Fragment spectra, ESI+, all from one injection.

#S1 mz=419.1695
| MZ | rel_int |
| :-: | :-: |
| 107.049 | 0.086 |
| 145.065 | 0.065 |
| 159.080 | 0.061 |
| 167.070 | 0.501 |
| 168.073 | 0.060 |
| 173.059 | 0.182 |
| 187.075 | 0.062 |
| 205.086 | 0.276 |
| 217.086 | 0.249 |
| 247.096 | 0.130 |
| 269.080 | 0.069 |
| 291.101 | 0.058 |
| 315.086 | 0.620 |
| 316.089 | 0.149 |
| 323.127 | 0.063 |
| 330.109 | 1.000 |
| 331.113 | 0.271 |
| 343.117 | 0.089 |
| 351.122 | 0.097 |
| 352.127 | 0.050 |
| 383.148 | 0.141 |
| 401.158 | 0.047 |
[M+H]+ of C22H26O8; probably syringaresinol, COc1cc(C2OCC3C(c4cc(OC)c(O)c(OC)c4)OCC23)cc(OC)c1O or a near isomer. (p = 0.80). RT = 162 s.
Candidates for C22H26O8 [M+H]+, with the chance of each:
  syringaresinol, COc1cc(C2OCC3C(c4cc(OC)c(O)c(OC)c4)OCC23)cc(OC)c1O, p=47%
  not listed, p=53%
Peaks:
  401.158 = C22H25O7+ (loss of H2O)
  383.148 = C22H23O6+ (loss of 2 H2O)
  351.122 = C21H19O5+ (loss of CH8O3)
  343.117 = C19H19O6+ (loss of C3H8O2)
  330.109 = C18H18O6+•
  315.086 = C17H15O6+ (loss of C5H12O2)
  269.080 = C16H13O4+ (loss of C6H14O4)
  247.096 = C14H15O4+ (loss of C8H12O4)
  217.086 = C13H13O3+
  205.086 = C12H13O3+
  187.075 = C12H11O2+
  173.059 = C11H9O2+
  167.070 = C9H11O3+
  159.080 = C11H11O+
  145.065 = C10H9O+
  107.049 = C7H7O+

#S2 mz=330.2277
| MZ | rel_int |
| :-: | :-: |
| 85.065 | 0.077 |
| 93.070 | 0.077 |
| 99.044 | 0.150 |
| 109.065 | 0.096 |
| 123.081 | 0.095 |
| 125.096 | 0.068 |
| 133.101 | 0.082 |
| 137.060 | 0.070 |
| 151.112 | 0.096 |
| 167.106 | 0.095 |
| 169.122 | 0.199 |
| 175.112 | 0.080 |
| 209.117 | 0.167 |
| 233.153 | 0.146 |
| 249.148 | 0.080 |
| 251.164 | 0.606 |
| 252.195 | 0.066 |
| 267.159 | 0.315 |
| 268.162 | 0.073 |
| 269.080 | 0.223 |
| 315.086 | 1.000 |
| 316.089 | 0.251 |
Tentative composition C17H32NO5+. This scan alone may not settle the call. RT = 162 s

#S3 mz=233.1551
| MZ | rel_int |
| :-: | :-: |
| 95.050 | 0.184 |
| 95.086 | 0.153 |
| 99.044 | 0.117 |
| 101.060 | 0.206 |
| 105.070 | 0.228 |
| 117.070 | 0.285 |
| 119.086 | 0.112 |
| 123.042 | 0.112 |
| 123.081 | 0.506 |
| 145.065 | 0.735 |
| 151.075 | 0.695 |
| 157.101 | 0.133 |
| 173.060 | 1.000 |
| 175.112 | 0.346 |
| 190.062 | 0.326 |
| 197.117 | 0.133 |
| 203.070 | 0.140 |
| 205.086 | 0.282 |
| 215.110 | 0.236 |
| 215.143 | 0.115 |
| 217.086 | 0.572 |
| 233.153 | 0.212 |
Small ions: 157.101 C12H13+, 119.086 C9H11+, 117.070 C9H9+, 105.070 C8H9+, 101.060 C5H9O2+, 99.044 C5H7O2+, 95.086 C7H11+, 95.050 C6H7O+. No formula scored well. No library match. RT = 163 s

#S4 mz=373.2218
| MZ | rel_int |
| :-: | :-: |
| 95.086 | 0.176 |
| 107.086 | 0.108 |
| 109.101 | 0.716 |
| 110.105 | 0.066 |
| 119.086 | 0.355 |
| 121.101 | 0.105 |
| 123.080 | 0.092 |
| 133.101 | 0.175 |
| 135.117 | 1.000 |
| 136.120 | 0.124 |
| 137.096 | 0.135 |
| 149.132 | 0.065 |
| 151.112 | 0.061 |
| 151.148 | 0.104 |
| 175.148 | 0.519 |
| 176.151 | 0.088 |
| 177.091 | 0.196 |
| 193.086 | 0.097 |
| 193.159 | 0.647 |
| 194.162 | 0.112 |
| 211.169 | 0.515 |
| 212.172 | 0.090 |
Likely formula C19H32O7 ([M+H]+, ion C19H33O7+). (p = 0.98). RT = 165 s.
Candidates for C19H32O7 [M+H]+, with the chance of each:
  CC1=CC(=O)CC(C)(C)C1CCC(C)OC1OC(CO)C(O)C(O)C1O, p=12%
  not listed, p=88%
Peaks:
  211.169 = C13H23O2+ (loss of C6H10O5)
  193.159 = C13H21O+ (loss of C6H12O6)
  193.086 = C11H13O3+ (loss of C8H20O4)
  177.091 = C11H13O2+ (loss of C8H20O5)
  175.148 = C13H19+ (loss of C6H14O7)
  151.148 = C11H19+
  151.112 = C10H15O+
  149.132 = C11H17+
  137.096 = C9H13O+
  135.117 = C10H15+
  119.086 = C9H11+
  109.101 = C8H13+
  107.086 = C8H11+
  95.086 = C7H11+

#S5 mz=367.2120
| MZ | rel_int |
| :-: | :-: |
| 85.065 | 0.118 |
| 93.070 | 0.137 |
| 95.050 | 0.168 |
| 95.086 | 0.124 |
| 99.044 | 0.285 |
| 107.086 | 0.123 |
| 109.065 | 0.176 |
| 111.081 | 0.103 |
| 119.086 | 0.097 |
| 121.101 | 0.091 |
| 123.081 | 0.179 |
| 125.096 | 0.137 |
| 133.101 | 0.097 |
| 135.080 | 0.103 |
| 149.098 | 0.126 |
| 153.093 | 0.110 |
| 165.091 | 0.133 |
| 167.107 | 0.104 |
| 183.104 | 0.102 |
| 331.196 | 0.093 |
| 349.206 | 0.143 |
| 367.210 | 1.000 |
Tentative composition C20H31O6+. (p = 0.67). RT = 167 s.
Peaks:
  367.210 = C20H31O6+ (precursor)
  167.107 = C10H15O2+
  165.091 = C10H13O2+
  119.086 = C9H11+
  111.081 = C7H11O+
  109.065 = C7H9O+
  107.086 = C8H11+
  99.044 = C5H7O2+
  95.086 = C7H11+
  95.050 = C6H7O+
  93.070 = C7H9+
  85.065 = C5H9O+

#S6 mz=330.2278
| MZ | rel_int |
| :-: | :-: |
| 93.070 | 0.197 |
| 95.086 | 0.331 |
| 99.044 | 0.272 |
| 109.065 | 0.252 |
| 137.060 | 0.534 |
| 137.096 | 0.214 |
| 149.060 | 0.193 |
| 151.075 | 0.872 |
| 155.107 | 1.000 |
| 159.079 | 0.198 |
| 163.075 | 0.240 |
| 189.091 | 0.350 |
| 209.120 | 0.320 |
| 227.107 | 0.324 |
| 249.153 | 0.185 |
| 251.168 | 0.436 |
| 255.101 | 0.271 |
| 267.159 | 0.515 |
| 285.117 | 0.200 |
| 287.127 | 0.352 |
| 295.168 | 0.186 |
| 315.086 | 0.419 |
Tentative composition C17H32NO5+. This scan alone may not settle the call. (p = 0.75). RT = 168 s.
Peaks:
  267.159 = C15H23O4+ (loss of C2H9NO)
  163.075 = C10H11O2+ (loss of C7H21NO3)
  155.107 = C9H15O2+ (loss of C8H17NO3)
  151.075 = C9H11O2+ (loss of C8H21NO3)
  149.060 = C9H9O2+ (loss of C8H23NO3)
  137.096 = C9H13O+ (loss of C8H19NO4)
  137.060 = C8H9O2+ (loss of C9H23NO3)
  109.065 = C7H9O+
  99.044 = C5H7O2+
  95.086 = C7H11+
  93.070 = C7H9+

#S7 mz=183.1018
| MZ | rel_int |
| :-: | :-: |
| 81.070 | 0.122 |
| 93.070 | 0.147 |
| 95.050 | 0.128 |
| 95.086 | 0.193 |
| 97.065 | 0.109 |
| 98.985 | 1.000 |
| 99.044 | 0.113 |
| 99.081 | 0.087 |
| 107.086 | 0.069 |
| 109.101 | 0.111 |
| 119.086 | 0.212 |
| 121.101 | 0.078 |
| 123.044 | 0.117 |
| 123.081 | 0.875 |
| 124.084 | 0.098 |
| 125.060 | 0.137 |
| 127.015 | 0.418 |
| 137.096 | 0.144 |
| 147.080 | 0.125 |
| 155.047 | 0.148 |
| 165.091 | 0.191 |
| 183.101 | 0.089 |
Likely formula C10H14O3 ([M+H]+, ion C10H15O3+). (p = 0.76). RT = 170 s.
Peaks:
  183.101 = C10H15O3+ (precursor)
  165.091 = C10H13O2+ (loss of H2O)
  147.080 = C10H11O+ (loss of 2 H2O)
  137.096 = C9H13O+ (loss of CH2O2)
  125.060 = C7H9O2+ (loss of C3H6O)
  123.044 = C7H7O2+ (loss of C3H8O)
  119.086 = C9H11+ (loss of CH2O2 + H2O)
  109.101 = C8H13+ (loss of C2H2O3)
  107.086 = C8H11+ (loss of C2H4O3)
  99.081 = C6H11O+ (loss of C4H4O2)
  99.044 = C5H7O2+ (loss of C5H8O)
  97.065 = C6H9O+ (loss of C4H6O2)
  95.086 = C7H11+ (loss of C3H4O3)
  95.050 = C6H7O+ (loss of C4H8O2)
  93.070 = C7H9+ (loss of C3H6O3)
  81.070 = C6H9+ (loss of C4H6O3)

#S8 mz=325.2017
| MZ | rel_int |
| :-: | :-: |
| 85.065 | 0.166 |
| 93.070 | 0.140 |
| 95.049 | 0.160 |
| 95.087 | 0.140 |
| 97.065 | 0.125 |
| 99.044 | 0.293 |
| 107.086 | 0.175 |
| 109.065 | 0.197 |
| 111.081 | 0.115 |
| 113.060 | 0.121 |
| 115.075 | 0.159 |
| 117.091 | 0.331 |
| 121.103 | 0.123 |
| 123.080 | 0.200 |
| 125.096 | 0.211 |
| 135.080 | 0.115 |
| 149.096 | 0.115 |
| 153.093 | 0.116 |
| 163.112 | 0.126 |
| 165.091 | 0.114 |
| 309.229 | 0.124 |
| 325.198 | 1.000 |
Small ions: 163.112 C11H15O+, 117.091 C6H13O2+, 115.075 C6H11O2+, 113.060 C6H9O2+, 111.081 C7H11O+, 109.065 C7H9O+, 107.086 C8H11+, 99.044 C5H7O2+, 97.065 C6H9O+, 95.049 C6H7O+, 93.070 C7H9+, 85.065 C5H9O+. Candidate ion formulas, none certain: C18H29O5+ (score 0.16, explains 82%). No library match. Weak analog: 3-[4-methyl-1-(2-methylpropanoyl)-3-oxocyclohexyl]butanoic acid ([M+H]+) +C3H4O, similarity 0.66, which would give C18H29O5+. RT = 172 s

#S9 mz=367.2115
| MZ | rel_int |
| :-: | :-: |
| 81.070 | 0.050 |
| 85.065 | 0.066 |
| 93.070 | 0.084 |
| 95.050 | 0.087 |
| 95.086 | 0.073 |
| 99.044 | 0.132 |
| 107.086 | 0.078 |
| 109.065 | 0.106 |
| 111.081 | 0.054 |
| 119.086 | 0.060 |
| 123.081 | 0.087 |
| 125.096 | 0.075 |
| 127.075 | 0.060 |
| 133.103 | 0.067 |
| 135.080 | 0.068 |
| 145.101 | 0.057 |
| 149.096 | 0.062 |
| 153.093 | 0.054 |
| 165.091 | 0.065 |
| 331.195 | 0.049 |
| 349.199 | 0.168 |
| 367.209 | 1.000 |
Tentative composition C18H32NaO6+. (p = 0.77). RT = 173 s.
Peaks:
  367.209 = C18H32NaO6+ (precursor)
  349.199 = C18H30NaO5+ (loss of H2O)
  165.091 = C10H13O2+
  145.101 = C11H13+
  127.075 = C7H11O2+
  119.086 = C9H11+
  111.081 = C7H11O+
  109.065 = C7H9O+
  107.086 = C8H11+
  99.044 = C5H7O2+
  95.086 = C7H11+
  95.050 = C6H7O+
  93.070 = C7H9+
  85.065 = C5H9O+
  81.070 = C6H9+

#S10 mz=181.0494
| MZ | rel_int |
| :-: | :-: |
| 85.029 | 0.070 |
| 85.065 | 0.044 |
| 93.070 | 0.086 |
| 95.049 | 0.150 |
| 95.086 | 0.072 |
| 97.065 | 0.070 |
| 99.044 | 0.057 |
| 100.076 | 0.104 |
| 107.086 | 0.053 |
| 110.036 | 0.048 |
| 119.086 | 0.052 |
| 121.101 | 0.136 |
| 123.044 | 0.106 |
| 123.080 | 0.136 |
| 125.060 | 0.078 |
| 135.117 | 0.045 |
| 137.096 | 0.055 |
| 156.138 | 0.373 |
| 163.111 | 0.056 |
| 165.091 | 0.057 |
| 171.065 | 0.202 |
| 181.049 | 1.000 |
The ion is C9H9O4+. This scan alone may not settle the call. RT = 174 s

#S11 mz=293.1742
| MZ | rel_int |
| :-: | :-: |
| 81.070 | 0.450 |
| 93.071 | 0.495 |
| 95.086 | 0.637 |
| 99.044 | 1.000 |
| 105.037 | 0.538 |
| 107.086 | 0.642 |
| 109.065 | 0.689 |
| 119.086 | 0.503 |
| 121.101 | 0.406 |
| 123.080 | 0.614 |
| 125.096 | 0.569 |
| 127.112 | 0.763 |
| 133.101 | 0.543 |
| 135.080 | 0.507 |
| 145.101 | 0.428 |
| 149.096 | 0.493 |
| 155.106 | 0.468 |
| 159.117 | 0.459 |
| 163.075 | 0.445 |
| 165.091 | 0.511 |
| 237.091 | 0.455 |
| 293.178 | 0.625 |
Candidate ion formulas, none certain: C17H25O4+ (score 0.73, explains 86%). Under C17H25O4+: assigned ions: 165.091 C10H13O2+, 163.075 C10H11O2+, 159.117 C12H15+, 155.106 C9H15O2+, 145.101 C11H13+, 127.112 C8H15O+, 119.086 C9H11+, 109.065 C7H9O+, 107.086 C8H11+, 99.044 C5H7O2+, 95.086 C7H11+, 81.070 C6H9+. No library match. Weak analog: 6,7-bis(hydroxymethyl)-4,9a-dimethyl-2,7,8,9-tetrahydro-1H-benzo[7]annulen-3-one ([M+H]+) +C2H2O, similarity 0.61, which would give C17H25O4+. RT = 175 s

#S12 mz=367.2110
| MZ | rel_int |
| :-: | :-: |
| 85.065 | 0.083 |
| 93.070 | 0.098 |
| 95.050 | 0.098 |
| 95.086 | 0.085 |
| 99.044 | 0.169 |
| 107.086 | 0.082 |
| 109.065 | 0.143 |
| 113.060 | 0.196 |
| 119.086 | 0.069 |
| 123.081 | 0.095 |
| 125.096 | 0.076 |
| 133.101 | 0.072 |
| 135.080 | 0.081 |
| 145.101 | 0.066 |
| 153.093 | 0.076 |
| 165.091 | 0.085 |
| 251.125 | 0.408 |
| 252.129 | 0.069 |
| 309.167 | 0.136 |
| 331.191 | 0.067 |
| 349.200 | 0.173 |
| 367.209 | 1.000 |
Reads as magnesium adduct ion (MgC16H36O5Cl+). (p = 0.67). RT = 178 s

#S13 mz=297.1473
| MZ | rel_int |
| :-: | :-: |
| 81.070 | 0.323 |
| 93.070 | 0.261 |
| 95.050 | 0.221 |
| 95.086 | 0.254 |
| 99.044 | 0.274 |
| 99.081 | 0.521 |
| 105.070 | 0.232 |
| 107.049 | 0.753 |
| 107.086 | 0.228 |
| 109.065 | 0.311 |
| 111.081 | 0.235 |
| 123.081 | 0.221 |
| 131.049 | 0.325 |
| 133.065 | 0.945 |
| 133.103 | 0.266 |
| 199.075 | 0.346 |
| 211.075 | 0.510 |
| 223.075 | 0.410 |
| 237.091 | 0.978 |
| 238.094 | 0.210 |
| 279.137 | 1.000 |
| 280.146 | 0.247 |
Losses from the precursor: H2O to 279.137. Candidate ion formulas, none certain: C19H21O3+ (score 0.80, explains 96%); C11H25N2O5S+ (score 0.10, explains 96%); C14H22ClN4O+ (score 0.10, explains 92%). Under C19H21O3+: fragment formulas: 279.137 C19H19O2+, 237.091 C16H13O2+, 223.075 C15H11O2+, 211.075 C14H11O2+, 199.075 C13H11O2+, 133.065 C9H9O+, 131.049 C9H7O+, 111.081 C7H11O+, 109.065 C7H9O+, 107.086 C8H11+, 107.049 C7H7O+, 105.070 C8H9+, 99.081 C6H11O+, 99.044 C5H7O2+, 95.086 C7H11+, 95.050 C6H7O+, 93.070 C7H9+, 81.070 C6H9+. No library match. RT = 182 s

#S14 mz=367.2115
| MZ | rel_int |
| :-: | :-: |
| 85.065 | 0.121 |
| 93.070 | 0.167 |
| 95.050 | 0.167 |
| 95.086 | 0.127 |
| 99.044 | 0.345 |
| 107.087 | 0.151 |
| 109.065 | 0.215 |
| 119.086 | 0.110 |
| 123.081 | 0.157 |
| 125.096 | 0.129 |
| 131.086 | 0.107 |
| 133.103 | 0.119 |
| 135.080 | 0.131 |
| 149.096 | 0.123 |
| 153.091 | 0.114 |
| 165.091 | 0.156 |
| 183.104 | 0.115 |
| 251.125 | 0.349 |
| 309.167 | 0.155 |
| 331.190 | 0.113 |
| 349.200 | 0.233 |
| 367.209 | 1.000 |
Tentative composition C18H32NaO6+. (p = 0.77). RT = 184 s.
Peaks:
  367.209 = C18H32NaO6+ (precursor)
  309.167 = C15H26NaO5+ (loss of C3H6O)
  251.125 = C12H20NaO4+ (loss of C6H12O2)
  165.091 = C10H13O2+
  153.091 = C9H13O2+
  131.086 = C10H11+
  119.086 = C9H11+
  109.065 = C7H9O+
  99.044 = C5H7O2+
  95.086 = C7H11+
  95.050 = C6H7O+
  93.070 = C7H9+
  85.065 = C5H9O+

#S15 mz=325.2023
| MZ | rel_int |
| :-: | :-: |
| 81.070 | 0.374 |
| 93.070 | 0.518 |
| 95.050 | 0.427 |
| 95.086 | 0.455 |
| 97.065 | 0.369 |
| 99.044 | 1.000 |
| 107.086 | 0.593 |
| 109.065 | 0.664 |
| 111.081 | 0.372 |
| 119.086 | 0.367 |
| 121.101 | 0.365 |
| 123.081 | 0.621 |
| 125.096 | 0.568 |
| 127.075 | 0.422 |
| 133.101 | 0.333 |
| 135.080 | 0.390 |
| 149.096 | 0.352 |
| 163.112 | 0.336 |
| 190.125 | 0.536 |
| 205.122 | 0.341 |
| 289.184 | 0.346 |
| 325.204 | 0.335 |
Likely formula C18H28O5 ([M+H]+, ion C18H29O5+). (p = 0.86). RT = 186 s.
Peaks:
  325.204 = C18H29O5+ (precursor)
  205.122 = C13H17O2+ (loss of C5H12O3)
  163.112 = C11H15O+ (loss of C7H14O4)
  127.075 = C7H11O2+ (loss of C11H18O3)
  119.086 = C9H11+
  111.081 = C7H11O+
  109.065 = C7H9O+
  107.086 = C8H11+
  99.044 = C5H7O2+
  97.065 = C6H9O+
  95.086 = C7H11+
  95.050 = C6H7O+
  93.070 = C7H9+
  81.070 = C6H9+

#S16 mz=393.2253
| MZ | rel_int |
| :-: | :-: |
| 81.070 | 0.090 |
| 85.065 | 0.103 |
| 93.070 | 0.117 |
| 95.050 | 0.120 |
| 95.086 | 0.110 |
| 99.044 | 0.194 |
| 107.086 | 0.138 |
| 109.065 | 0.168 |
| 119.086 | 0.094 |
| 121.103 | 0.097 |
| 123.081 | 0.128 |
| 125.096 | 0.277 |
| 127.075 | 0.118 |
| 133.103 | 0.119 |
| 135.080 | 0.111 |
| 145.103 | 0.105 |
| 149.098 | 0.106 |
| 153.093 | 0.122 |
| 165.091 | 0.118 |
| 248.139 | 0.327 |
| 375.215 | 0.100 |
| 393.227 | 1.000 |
Losses from the precursor: H2O to 375.215. Small ions: 127.075 C7H11O2+, 119.086 C9H11+, 109.065 C7H9O+, 107.086 C8H11+, 99.044 C5H7O2+, 95.086 C7H11+, 95.050 C6H7O+, 93.070 C7H9+, 85.065 C5H9O+, 81.070 C6H9+. No formula scored well. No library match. RT = 187 s

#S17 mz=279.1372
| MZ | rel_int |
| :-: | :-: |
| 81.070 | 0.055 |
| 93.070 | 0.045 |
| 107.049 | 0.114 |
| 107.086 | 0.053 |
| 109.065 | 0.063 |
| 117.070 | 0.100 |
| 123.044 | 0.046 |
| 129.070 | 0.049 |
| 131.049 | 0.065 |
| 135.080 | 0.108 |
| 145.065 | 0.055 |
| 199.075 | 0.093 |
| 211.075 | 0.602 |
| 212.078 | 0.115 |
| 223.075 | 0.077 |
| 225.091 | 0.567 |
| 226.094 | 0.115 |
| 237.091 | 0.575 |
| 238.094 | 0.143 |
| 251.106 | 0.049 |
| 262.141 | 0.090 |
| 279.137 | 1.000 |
[M+H]+ of C19H18O2; a weak lead is Oc1ccc2cc1Oc1ccc(cc1)CCC=CC=CC2 or something close to it. (p = 0.51). RT = 188 s.
Candidates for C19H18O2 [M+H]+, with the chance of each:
  Oc1ccc2cc1Oc1ccc(cc1)CCC=CC=CC2, p=41%
  Oc1ccc2cc1-c1cc(ccc1O)CCC=CC=CC2, p=3%
  not listed, p=56%
Peaks:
  279.137 = C19H19O2+ (precursor)
  251.106 = C17H15O2+ (loss of C2H4)
  237.091 = C16H13O2+ (loss of C3H6)
  225.091 = C15H13O2+ (loss of C4H6)
  223.075 = C15H11O2+ (loss of C4H8)
  211.075 = C14H11O2+ (loss of C5H8)
  199.075 = C13H11O2+ (loss of C6H8)
  145.065 = C10H9O+ (loss of C9H10O)
  131.049 = C9H7O+ (loss of C10H12O)
  129.070 = C10H9+ (loss of C9H10O2)
  123.044 = C7H7O2+ (loss of C12H12)
  117.070 = C9H9+ (loss of C10H10O2)
  109.065 = C7H9O+ (loss of C12H10O)
  107.086 = C8H11+ (loss of C11H8O2)
  107.049 = C7H7O+ (loss of C12H12O)
  93.070 = C7H9+ (loss of C12H10O2)
  81.070 = C6H9+ (loss of C13H10O2)

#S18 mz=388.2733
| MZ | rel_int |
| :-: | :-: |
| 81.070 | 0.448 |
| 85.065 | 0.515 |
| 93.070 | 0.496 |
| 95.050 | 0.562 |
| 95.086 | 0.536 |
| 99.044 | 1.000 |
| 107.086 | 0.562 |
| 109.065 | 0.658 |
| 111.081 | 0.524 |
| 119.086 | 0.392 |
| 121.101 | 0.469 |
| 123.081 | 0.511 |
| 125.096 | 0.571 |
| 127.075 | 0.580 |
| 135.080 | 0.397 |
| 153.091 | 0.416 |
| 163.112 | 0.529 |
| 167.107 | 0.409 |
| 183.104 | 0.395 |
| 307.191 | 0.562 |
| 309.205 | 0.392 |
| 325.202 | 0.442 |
Small ions: 163.112 C11H15O+, 127.075 C7H11O2+, 119.086 C9H11+, 111.081 C7H11O+, 109.065 C7H9O+, 107.086 C8H11+, 99.044 C5H7O2+, 95.086 C7H11+, 95.050 C6H7O+, 93.070 C7H9+, 85.065 C5H9O+, 81.070 C6H9+. No formula scored well. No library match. RT = 188 s

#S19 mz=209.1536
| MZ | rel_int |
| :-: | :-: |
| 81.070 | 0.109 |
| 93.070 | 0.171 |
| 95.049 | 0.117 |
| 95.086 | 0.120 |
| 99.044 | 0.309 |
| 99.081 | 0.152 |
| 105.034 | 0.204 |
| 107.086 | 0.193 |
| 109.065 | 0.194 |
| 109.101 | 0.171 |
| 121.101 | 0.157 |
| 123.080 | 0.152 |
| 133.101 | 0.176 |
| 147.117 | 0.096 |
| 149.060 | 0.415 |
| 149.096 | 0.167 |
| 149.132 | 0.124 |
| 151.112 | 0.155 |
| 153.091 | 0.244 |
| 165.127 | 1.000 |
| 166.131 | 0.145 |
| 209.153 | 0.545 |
Likely formula C13H20O2 ([M+H]+, ion C13H21O2+). (p = 0.86). RT = 189 s.
Peaks:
  209.153 = C13H21O2+ (precursor)
  165.127 = C11H17O+ (loss of C2H4O)
  153.091 = C9H13O2+ (loss of C4H8)
  151.112 = C10H15O+ (loss of C3H6O)
  149.132 = C11H17+ (loss of C2H4O2)
  147.117 = C11H15+ (loss of C2H6O2)
  109.101 = C8H13+ (loss of C5H8O2)
  109.065 = C7H9O+ (loss of C6H12O)
  107.086 = C8H11+ (loss of C5H10O2)
  105.034 = C7H5O+ (loss of C6H16O)
  99.081 = C6H11O+ (loss of C7H10O)
  99.044 = C5H7O2+ (loss of C8H14)
  95.086 = C7H11+ (loss of C6H10O2)
  95.049 = C6H7O+ (loss of C7H14O)
  93.070 = C7H9+ (loss of C6H12O2)
  81.070 = C6H9+ (loss of C7H12O2)

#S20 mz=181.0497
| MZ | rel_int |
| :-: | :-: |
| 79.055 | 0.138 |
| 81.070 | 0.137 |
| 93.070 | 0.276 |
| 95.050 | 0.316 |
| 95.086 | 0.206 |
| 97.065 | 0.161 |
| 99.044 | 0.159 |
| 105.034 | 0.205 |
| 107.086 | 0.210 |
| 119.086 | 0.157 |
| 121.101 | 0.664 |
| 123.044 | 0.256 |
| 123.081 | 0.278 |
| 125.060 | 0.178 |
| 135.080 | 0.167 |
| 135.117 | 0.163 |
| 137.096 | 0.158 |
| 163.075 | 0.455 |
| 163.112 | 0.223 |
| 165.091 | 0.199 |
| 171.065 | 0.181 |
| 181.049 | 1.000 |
The ion is C9H9O4+. Some main peaks are unassigned, so the spectrum may be mixed. RT = 190 s

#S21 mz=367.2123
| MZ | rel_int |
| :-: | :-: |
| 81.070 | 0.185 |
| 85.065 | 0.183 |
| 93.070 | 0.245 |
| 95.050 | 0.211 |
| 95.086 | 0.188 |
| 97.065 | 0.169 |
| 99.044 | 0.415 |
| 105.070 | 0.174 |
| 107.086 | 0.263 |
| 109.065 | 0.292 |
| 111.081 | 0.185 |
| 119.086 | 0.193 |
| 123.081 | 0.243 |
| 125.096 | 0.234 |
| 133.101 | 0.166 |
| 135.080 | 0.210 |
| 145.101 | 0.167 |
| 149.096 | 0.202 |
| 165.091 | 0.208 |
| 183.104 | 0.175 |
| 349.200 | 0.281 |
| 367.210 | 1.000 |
Likely formula C20H30O6 ([M+H]+, ion C20H31O6+). (p = 0.82). RT = 190 s.
Peaks:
  367.210 = C20H31O6+ (precursor)
  349.200 = C20H29O5+ (loss of H2O)
  165.091 = C10H13O2+
  145.101 = C11H13+
  119.086 = C9H11+
  111.081 = C7H11O+
  109.065 = C7H9O+
  107.086 = C8H11+
  105.070 = C8H9+
  99.044 = C5H7O2+
  97.065 = C6H9O+
  95.086 = C7H11+
  95.050 = C6H7O+
  93.070 = C7H9+
  85.065 = C5H9O+
  81.070 = C6H9+

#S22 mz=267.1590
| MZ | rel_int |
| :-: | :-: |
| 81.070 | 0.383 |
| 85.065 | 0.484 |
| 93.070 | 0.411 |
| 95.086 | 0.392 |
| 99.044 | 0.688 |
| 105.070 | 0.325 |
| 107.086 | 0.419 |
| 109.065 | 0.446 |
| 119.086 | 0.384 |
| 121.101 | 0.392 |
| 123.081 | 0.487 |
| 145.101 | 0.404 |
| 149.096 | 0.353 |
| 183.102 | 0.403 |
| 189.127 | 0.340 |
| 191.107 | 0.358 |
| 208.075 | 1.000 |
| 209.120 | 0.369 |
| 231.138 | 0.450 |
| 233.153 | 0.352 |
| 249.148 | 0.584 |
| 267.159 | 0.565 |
The ion is C15H23O4+. (p = 1.00). RT = 193 s.
Peaks:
  267.159 = C15H23O4+ (precursor)
  249.148 = C15H21O3+ (loss of H2O)
  231.138 = C15H19O2+ (loss of 2 H2O)
  191.107 = C12H15O2+ (loss of C3H8O2)
  189.127 = C13H17O+ (loss of C2H6O3)
  183.102 = C10H15O3+ (loss of C5H8O)
  145.101 = C11H13+ (loss of C4H10O4)
  119.086 = C9H11+ (loss of C6H12O4)
  109.065 = C7H9O+ (loss of C8H14O3)
  107.086 = C8H11+ (loss of C7H12O4)
  105.070 = C8H9+ (loss of C7H14O4)
  99.044 = C5H7O2+ (loss of C10H16O2)
  95.086 = C7H11+ (loss of C8H12O4)
  93.070 = C7H9+ (loss of C8H14O4)
  85.065 = C5H9O+ (loss of C10H14O3)
  81.070 = C6H9+ (loss of C9H14O4)

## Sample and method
Organism listed for the study: Bike
Mass spectrometer: Q Exactive
Study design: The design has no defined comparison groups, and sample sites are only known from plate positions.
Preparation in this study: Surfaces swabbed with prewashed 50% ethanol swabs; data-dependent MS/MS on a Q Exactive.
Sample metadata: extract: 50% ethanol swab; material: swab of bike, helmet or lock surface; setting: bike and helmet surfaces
Project: Wide MS Course Human Habitat Group 1
